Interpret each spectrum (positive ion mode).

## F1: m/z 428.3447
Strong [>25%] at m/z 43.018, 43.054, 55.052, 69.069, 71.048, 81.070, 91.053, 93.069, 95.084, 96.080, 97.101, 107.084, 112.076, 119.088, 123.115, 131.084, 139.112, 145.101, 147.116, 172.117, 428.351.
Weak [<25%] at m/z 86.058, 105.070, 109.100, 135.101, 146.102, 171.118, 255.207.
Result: By mass alone: 147.116 C11H15+, 145.101 C11H13+, 135.101 C6H15O3+, 112.076 C6H10NO+, 105.070 C8H9+, 97.101 C7H13+, 93.069 C7H9+, 81.070 C6H9+, 69.069 C5H9+, 43.054 C3H7+, 43.018 C2H3O+. Retention time: 8.4 min.

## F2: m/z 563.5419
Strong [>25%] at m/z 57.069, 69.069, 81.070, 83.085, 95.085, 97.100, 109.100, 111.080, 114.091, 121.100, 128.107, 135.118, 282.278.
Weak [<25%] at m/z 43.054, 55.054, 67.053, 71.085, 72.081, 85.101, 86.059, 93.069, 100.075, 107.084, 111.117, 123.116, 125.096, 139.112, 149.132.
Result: By mass alone: 149.132 C11H17+, 135.118 C10H15+, 128.107 C7H14NO+, 121.100 C9H13+, 111.117 C8H15+, 109.100 C8H13+, 97.100 C7H13+, 95.085 C7H11+, 93.069 C7H9+, 86.059 C4H8NO+, 85.101 C6H13+, 83.085 C6H11+, 81.070 C6H9+, 72.081 C4H10N+, 71.085 C5H11+, 69.069 C5H9+, 57.069 C4H9+, 55.054 C4H7+, 43.054 C3H7+. Retention time: 8.5 min.

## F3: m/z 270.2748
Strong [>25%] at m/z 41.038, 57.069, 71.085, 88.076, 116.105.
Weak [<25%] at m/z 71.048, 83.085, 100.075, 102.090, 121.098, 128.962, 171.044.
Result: By mass alone: 41.038 C3H5+. Retention time: 8.5 min.

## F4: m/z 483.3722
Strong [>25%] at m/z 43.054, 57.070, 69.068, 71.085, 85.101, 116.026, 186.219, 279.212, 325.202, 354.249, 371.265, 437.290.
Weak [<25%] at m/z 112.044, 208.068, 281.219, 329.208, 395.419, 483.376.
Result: By mass alone: 85.101 C6H13+, 71.085 C5H11+, 57.070 C4H9+, 43.054 C3H7+. Retention time: 8.6 min.

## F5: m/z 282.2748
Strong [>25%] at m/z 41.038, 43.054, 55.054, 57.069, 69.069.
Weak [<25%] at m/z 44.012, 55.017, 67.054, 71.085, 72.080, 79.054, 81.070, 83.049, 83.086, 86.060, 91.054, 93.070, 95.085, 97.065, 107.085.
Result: By mass alone: 81.070 C6H9+, 79.054 C6H7+, 71.085 C5H11+, 69.069 C5H9+, 67.054 C5H7+, 57.069 C4H9+, 55.054 C4H7+, 55.017 C3H3O+, 43.054 C3H7+, 41.038 C3H5+. Retention time: 8.6 min.

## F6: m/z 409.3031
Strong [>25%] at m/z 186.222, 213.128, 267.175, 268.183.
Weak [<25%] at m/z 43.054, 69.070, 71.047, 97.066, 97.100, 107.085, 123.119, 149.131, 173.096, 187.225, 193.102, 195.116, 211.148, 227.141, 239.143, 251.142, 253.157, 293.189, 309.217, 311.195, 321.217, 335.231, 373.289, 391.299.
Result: By mass alone: 97.100 C7H13+, 69.070 C5H9+, 43.054 C3H7+. Retention time: 8.6 min.

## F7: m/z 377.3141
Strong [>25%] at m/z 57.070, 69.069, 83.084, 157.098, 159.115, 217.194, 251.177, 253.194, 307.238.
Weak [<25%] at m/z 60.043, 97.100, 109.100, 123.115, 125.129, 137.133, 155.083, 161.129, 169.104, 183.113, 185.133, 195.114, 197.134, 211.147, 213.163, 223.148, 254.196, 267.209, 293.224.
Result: Ranked ion formulas (unconfirmed): C23H41N2O2+ (44% of fragment height). By mass alone: 69.069 C5H9+, 60.043 C2H6NO+, 57.070 C4H9+. Retention time: 8.6 min.

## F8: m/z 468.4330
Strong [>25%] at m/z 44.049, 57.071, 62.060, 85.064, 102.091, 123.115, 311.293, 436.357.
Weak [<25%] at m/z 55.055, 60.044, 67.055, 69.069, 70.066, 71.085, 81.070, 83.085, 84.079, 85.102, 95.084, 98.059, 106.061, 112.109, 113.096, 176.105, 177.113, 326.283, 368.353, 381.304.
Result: By mass alone: 113.096 C7H13O+, 85.102 C6H13+, 83.085 C6H11+, 81.070 C6H9+, 71.085 C5H11+, 70.066 C4H8N+, 67.055 C5H7+, 62.060 C2H8NO+, 60.044 C2H6NO+, 57.071 C4H9+, 55.055 C4H7+, 44.049 C2H6N+. Retention time: 8.6 min.

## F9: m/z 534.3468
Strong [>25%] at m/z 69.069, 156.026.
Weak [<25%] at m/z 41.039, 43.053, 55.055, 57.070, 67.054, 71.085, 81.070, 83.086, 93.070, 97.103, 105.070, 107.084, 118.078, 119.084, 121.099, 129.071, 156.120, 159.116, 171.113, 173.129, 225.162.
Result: By mass alone: 105.070 C8H9+, 83.086 C6H11+, 81.070 C6H9+, 69.069 C5H9+, 57.070 C4H9+, 55.055 C4H7+. Retention time: 8.7 min.

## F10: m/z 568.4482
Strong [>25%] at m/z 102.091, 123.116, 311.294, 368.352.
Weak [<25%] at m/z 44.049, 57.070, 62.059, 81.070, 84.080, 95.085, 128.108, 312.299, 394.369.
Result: By mass alone: 123.116 C9H15+, 95.085 C7H11+, 84.080 C5H10N+, 81.070 C6H9+, 62.059 C2H8NO+, 57.070 C4H9+, 44.049 C2H6N+. Retention time: 8.8 min.

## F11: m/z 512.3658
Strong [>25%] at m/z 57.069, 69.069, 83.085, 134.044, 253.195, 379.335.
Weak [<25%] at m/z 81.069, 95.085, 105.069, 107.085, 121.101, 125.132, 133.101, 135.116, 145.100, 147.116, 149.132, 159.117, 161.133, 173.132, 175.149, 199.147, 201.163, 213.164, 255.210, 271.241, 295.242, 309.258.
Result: By mass alone: 173.132 C13H17+, 161.133 C12H17+, 159.117 C12H15+, 149.132 C11H17+, 147.116 C11H15+, 145.100 C11H13+, 135.116 C10H15+, 133.101 C10H13+, 125.132 C9H17+, 121.101 C9H13+, 105.069 C8H9+, 83.085 C6H11+, 81.069 C6H9+, 69.069 C5H9+, 57.069 C4H9+. Retention time: 8.9 min.

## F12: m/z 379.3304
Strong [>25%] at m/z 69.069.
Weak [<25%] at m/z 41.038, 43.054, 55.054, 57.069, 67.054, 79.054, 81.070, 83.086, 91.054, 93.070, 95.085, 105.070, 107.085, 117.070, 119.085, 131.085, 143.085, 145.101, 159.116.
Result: By mass alone: 159.116 C12H15+, 145.101 C11H13+, 131.085 C10H11+, 117.070 C9H9+, 107.085 C8H11+, 105.070 C8H9+, 95.085 C7H11+, 93.070 C7H9+, 83.086 C6H11+, 81.070 C6H9+, 79.054 C6H7+, 69.069 C5H9+, 67.054 C5H7+, 57.069 C4H9+, 55.054 C4H7+, 41.038 C3H5+. Retention time: 8.9 min.

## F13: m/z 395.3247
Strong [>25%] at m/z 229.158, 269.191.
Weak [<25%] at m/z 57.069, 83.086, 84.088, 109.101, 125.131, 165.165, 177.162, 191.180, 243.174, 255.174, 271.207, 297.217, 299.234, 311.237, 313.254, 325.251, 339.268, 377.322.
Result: Ranked ion formulas (unconfirmed): C23H43N2O3+ (29% of fragment height). Retention time: 9.0 min.

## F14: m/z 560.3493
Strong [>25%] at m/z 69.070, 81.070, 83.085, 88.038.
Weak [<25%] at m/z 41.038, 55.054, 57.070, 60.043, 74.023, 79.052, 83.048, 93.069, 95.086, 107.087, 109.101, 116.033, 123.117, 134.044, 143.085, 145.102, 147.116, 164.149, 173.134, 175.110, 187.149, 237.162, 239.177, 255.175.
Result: Ranked ion formulas (unconfirmed): C32H51NO5P+ (100% of fragment height). By mass alone: 145.102 C11H13+, 143.085 C11H11+, 123.117 C9H15+, 116.033 C4H6NO3+, 109.101 C8H13+, 95.086 C7H11+, 93.069 C7H9+, 88.038 C3H6NO2+, 83.085 C6H11+, 81.070 C6H9+, 74.023 C2H4NO2+, 69.070 C5H9+, 60.043 C2H6NO+, 57.070 C4H9+, 55.054 C4H7+, 41.038 C3H5+. Retention time: 9.0 min.

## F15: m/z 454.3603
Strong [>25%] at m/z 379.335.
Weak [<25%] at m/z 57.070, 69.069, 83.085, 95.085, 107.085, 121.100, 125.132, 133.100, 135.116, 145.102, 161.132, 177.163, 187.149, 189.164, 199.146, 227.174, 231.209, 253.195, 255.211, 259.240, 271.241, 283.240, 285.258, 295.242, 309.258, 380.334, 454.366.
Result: By mass alone: 161.132 C12H17+, 145.102 C11H13+, 125.132 C9H17+, 107.085 C8H11+, 95.085 C7H11+, 83.085 C6H11+, 69.069 C5H9+. Retention time: 9.1 min.

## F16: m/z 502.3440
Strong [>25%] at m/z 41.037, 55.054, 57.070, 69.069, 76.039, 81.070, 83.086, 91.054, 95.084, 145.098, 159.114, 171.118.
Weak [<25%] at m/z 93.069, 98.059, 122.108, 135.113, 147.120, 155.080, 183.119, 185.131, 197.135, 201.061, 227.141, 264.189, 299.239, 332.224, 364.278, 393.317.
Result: By mass alone: 171.118 C13H15+, 93.069 C7H9+, 91.054 C7H7+, 83.086 C6H11+, 81.070 C6H9+, 76.039 C2H6NO2+, 69.069 C5H9+, 57.070 C4H9+, 55.054 C4H7+. Retention time: 9.2 min.

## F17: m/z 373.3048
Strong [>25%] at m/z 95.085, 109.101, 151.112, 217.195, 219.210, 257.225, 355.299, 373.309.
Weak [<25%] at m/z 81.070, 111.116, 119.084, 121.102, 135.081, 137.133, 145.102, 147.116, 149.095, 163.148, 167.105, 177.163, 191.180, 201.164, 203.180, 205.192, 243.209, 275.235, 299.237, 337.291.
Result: By mass alone: 163.148 C12H19+, 151.112 C10H15O+, 147.116 C11H15+, 145.102 C11H13+, 137.133 C10H17+, 135.081 C9H11O+, 121.102 C9H13+, 111.116 C8H15+, 109.101 C8H13+, 95.085 C7H11+, 81.070 C6H9+. Retention time: 9.3 min.

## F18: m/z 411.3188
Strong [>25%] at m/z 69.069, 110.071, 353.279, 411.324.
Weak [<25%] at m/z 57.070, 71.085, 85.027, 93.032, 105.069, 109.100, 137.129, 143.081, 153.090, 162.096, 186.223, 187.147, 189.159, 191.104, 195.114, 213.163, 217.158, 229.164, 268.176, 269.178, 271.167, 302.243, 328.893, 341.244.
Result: By mass alone: 105.069 C8H9+, 71.085 C5H11+, 69.069 C5H9+, 57.070 C4H9+. Retention time: 9.4 min.

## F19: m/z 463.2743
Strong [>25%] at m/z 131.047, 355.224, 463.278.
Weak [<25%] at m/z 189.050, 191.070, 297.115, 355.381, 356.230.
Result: Best ion formula, uncertain: C29H36FN2O2+. A better scan would help confirm this. Some main peaks are unassigned, so the spectrum may be mixed. Retention time: 9.5 min.

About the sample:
Sample origin: Penicillium atrosanguineum
Acquired on: 6545 Q-TOF LC/MS
Preparation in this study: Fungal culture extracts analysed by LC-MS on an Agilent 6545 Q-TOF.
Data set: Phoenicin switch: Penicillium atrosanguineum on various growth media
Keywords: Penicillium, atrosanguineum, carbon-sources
